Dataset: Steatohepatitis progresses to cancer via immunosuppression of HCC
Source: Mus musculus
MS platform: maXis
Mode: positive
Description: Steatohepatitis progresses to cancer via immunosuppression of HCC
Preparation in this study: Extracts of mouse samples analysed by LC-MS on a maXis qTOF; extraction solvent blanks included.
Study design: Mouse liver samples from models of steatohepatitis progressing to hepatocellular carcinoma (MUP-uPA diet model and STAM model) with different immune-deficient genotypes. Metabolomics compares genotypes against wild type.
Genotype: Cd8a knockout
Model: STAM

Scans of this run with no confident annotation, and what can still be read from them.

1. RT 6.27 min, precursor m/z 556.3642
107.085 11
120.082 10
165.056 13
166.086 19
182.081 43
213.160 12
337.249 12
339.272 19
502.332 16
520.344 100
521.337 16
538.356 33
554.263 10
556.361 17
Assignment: The ion is C33H50NO6+.

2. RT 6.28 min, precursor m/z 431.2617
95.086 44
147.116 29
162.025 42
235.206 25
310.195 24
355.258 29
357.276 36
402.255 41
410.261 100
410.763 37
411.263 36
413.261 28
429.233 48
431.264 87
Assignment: Small ions: 147.116 C11H15+.

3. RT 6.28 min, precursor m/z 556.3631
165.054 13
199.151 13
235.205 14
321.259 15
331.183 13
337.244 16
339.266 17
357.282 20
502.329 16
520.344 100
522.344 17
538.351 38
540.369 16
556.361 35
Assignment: Tentative composition C33H50NO6+.
